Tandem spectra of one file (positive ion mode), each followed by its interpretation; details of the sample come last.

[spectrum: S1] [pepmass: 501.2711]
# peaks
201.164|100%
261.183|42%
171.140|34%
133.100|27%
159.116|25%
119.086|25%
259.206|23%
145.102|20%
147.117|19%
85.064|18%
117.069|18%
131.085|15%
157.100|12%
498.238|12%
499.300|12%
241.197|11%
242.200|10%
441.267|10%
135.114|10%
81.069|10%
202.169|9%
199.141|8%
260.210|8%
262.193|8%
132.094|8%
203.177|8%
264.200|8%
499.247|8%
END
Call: Tentative composition C25H41O10+. A better scan would help confirm this. It comes off at 263 s.

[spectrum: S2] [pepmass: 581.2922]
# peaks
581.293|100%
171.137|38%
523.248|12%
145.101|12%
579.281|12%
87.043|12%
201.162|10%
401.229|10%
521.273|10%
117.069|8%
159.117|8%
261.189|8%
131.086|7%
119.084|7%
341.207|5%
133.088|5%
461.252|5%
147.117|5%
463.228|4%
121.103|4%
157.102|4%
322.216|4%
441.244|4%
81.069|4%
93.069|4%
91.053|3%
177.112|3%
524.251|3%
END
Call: Tentative composition C28H46NaO11+. A better scan would help confirm this. Estimated probability 0.80. It comes off at 263 s.

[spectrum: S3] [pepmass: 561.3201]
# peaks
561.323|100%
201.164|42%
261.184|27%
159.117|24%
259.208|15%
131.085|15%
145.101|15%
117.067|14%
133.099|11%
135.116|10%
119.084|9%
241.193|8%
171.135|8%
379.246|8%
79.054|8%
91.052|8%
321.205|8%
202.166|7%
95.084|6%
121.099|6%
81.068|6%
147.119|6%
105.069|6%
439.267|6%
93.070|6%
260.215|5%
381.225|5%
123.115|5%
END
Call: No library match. Formula: undetermined. Low-mass fragments fit 159.117 C12H15+, 135.116 C10H15+, 131.085 C10H11+, 93.070 C7H9+, 79.054 C6H7+. It comes off at 264 s.

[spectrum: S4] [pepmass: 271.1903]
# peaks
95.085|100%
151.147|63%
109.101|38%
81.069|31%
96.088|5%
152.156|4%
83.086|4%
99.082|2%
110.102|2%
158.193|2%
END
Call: Ion C15H27O4+, likely [M+H]+ of C15H26O4; structure open. Estimated probability 0.89. It comes off at 266 s.

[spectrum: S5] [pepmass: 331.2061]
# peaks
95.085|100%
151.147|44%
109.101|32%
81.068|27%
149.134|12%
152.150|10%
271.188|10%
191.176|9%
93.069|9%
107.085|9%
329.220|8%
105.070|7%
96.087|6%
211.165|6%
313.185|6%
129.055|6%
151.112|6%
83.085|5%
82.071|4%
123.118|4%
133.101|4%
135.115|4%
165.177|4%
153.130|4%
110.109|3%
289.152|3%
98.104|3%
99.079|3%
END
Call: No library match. Formula: undetermined. Low-mass fragments fit 107.085 C8H11+, 105.070 C8H9+, 95.085 C7H11+, 83.085 C6H11+. It comes off at 267 s.

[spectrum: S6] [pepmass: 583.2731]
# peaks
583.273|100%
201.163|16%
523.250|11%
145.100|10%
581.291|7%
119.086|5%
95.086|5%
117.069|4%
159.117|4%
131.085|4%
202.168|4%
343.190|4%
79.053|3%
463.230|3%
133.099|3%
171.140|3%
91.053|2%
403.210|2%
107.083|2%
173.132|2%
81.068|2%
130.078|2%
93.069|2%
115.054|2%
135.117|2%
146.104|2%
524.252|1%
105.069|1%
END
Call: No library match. Formula: undetermined. Neutral losses: C2H4O2 to 523.250. Low-mass fragments fit 173.132 C13H17+, 145.100 C11H13+, 131.085 C10H11+, 117.069 C9H9+, 95.086 C7H11+. It comes off at 269 s.

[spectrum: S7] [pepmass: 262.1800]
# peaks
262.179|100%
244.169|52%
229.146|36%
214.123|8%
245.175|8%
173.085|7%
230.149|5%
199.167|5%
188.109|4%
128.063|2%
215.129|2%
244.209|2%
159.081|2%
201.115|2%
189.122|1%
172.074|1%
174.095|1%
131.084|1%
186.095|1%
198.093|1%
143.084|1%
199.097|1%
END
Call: Ion C16H24NO2+, likely [M+H]+ of C16H23NO2; structure open. A better scan would help confirm this. Estimated probability 0.76. It comes off at 270 s.
Chance of each structure for C16H23NO2 [M+H]+: CCC1C(=O)Nc2c1cc(C(O)C(C)C)c(C)c2C 0.04; Cc1c(C(O)C(C)C)cc2c(c1C)NC(=O)C2(C)C 0.04; Cc1cc(C(O)C(C)(C)C)cc2c1NC(=O)C2(C)C 0.03; something else 0.89

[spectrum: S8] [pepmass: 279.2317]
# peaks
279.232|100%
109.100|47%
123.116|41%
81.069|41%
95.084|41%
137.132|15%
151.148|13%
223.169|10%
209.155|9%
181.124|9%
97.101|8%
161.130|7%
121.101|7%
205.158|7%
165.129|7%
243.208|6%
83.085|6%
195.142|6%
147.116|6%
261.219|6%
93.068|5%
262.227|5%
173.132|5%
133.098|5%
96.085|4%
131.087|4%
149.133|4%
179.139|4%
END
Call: Likely the lipid FA 18:3 (C18H30O2, [M+H]+). Estimated probability 0.81. It comes off at 277 s.

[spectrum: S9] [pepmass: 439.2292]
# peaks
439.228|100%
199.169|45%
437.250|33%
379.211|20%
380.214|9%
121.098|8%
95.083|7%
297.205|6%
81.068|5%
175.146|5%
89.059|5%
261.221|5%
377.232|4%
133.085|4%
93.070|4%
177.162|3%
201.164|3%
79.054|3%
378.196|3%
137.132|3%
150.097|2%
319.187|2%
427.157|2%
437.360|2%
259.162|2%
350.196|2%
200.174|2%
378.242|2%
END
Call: Ion C21H36NaO8+, likely [M+Na]+ of C21H36O8; structure open. It comes off at 280 s.

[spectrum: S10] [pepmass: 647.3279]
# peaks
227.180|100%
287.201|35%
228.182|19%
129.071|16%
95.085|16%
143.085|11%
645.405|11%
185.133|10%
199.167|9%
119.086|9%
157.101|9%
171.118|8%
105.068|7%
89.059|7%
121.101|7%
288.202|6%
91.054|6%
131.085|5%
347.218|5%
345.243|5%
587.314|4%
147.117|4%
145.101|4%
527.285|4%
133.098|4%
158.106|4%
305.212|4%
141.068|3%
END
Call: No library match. Formula: undetermined. Low-mass fragments fit 143.085 C11H11+, 131.085 C10H11+, 121.101 C9H13+, 95.085 C7H11+, 89.059 C4H9O2+. It comes off at 280 s.

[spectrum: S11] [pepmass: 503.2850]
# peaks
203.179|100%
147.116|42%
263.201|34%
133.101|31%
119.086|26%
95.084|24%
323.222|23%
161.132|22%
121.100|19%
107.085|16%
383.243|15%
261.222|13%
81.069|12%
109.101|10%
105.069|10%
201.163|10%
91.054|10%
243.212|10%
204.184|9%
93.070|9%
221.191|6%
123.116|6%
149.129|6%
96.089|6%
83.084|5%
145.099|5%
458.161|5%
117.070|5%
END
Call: Tentative composition C25H43O10+. Another ion of the same compound would help confirm this. Estimated probability 0.73. It comes off at 283 s.

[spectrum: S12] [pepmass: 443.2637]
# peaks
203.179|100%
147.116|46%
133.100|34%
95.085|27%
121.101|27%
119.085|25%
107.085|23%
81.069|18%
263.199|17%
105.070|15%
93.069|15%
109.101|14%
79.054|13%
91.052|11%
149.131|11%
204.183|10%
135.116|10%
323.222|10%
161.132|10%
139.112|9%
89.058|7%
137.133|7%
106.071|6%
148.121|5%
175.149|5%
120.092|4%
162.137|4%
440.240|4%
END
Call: Tentative composition C23H39O8+. Estimated probability 0.56. It comes off at 285 s.
Chance of each structure for C23H38O8 [M+H]+: Cochliobolin E, CC(=O)OCC1C2C(COC3OC(CO)C(O)C(O)C3O)=C(C)C1(C)CCC2C(C)C 0.11; something else 0.89

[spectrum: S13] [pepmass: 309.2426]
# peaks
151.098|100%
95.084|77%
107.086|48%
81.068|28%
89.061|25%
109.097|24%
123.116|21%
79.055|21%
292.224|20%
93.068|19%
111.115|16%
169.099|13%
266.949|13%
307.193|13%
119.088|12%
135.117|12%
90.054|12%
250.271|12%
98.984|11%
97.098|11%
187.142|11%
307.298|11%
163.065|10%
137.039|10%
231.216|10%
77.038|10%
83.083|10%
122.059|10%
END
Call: Fragment formulas: 135.117 C10H15+, 123.116 C9H15+, 95.084 C7H11+, 79.055 C6H7+. Tentative composition C19H33O3+. Much of the strong signal is not assigned to this ion. It comes off at 285 s.

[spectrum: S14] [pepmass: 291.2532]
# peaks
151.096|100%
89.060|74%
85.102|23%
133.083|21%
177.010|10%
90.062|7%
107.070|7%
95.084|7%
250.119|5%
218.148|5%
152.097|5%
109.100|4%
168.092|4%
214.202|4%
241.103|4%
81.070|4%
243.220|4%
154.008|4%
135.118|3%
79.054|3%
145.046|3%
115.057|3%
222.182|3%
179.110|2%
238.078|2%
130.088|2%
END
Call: Ion C16H35O4+, likely [M+H]+ of C16H34O4; structure open. A better scan would help confirm this. Estimated probability 0.89. It comes off at 286 s.
Chance of each structure for C16H34O4 [M+H]+: 2-[2-(2-decoxyethoxy)ethoxy]ethanol, CCCCCCCCCCOCCOCCOCCO 0.31; something else 0.69

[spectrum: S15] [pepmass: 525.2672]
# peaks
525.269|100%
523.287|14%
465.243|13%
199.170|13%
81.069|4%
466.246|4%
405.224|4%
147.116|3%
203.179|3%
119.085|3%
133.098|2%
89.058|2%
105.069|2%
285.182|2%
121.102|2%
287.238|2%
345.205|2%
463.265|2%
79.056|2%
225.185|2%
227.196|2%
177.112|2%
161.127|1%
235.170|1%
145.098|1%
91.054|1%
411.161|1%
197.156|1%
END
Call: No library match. Formula: undetermined. Neutral losses: C2H4O2 to 465.243. Low-mass fragments fit 147.116 C11H15+, 119.085 C9H11+, 91.054 C7H7+, 81.069 C6H9+. It comes off at 288 s.

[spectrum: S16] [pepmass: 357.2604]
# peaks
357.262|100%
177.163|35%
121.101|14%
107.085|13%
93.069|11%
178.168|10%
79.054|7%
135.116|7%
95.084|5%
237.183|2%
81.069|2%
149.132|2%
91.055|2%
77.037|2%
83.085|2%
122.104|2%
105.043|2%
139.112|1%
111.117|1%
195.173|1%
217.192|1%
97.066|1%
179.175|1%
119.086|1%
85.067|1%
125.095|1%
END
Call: Ion C18H38NaO5+, likely [M+Na]+ of C18H38O5; structure open. Class: Organooxygen compounds. Another ion of the same compound would help confirm this. Estimated probability 0.86. It comes off at 289 s.

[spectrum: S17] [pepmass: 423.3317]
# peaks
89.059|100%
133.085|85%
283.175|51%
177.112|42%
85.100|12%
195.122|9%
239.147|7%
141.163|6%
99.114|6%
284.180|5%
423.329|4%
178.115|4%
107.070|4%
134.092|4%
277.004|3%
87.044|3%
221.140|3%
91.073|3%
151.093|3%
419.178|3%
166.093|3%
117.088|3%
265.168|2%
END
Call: [M+H]+ of C22H46O7; a weak lead is CCCCCCCCCCOCCOCCOCCOCCOCCOCCO or something close to it. Class: Organooxygen compounds. Estimated probability 0.62. It comes off at 289 s.
Chance of each structure for C22H46O7 [M+H]+: CCCCCCCCCCOCCOCCOCCOCCOCCOCCO 0.62; CCCCCC(CCC)COCCOCCOCCOCCOCCOCCO 0.05; something else 0.33

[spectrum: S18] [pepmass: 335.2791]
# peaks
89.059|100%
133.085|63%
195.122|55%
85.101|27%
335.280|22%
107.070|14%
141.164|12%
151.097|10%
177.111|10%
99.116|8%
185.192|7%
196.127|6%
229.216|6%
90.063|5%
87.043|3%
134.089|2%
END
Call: Main product ions: 195.122 C8H19O5+, 141.164 C10H21+, 107.070 C4H11O3+, 85.101 C6H13+. [M+H]+ of C18H38O5; a weak lead is 2-[2-[2-(2-decoxyethoxy)ethoxy]ethoxy]ethanol, CCCCCCCCCCOCCOCCOCCOCCO or something close to it. Estimated probability 0.56. It comes off at 291 s.
Chance of each structure for C18H38O5 [M+H]+: 2-[2-[2-(2-decoxyethoxy)ethoxy]ethoxy]ethanol, CCCCCCCCCCOCCOCCOCCOCCO 0.56; 2-[2-[2-[2-(3-methylnonoxy)ethoxy]ethoxy]ethoxy]ethanol, CCCCCCC(C)CCOCCOCCOCCOCCO 0.06; 2-[2-[2-[2-(2-methylnonoxy)ethoxy]ethoxy]ethoxy]ethanol, CCCCCCCC(C)COCCOCCOCCOCCO 0.03; something else 0.35

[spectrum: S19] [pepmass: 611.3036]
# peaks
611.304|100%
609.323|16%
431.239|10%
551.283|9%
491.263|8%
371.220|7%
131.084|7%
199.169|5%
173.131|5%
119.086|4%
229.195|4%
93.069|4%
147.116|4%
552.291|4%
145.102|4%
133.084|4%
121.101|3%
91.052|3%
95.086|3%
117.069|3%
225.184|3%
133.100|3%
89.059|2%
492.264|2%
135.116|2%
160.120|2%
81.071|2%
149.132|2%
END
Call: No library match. Formula: undetermined. Neutral losses: C6H12O6 to 431.239. Low-mass fragments fit 149.132 C11H17+, 147.116 C11H15+, 135.116 C10H15+, 133.100 C10H13+, 89.059 C4H9O2+. It comes off at 293 s.

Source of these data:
Organism: Homo sapiens
MS platform: maXis
Preparation in this study: Fecal swab heads extracted with 90% ethanol-water, sonicated, dried and resuspended; reverse-phase C18 UHPLC on Bruker Impact HD qTOF, positive ESI, data-dependent MS/MS.
Sample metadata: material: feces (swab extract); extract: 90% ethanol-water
Data set: AMG Veg 500 09222016
MassIVE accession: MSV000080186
